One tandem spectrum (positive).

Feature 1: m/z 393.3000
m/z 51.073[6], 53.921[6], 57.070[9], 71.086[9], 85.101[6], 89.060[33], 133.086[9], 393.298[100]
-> Ion C24H41O4+, likely [M+H]+ of C24H40O4; structure open. This scan alone may not settle the call. Confidence 0.87. Retention time: 7.2 min.
Possible structures for C24H40O4 [M+H]+ (probability): O=C(O)CCCCCCCCCCCCCCCCCc1cc(O)cc(O)c1 (in silico) (0.05); Dihydromerulinic acid A, CCCCCCCCCCCCCCCCCc1cc(O)cc(O)c1C(=O)O (0.05); 18-(2,6-dihydroxyphenyl)octadecanoic acid, O=C(O)CCCCCCCCCCCCCCCCCc1c(O)cccc1O (0.03); something else (0.87)

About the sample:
Mass spectrometer: Q Exactive
Preparation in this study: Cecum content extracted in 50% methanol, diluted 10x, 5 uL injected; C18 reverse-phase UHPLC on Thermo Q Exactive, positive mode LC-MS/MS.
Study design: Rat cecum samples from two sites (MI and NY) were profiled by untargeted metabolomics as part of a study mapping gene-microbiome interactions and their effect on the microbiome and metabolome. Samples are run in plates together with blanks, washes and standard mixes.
Run type: standard
Method: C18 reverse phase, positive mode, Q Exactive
Material: standard mix
Dataset: CMI - SEED - Cecum Metabolomics
MassIVE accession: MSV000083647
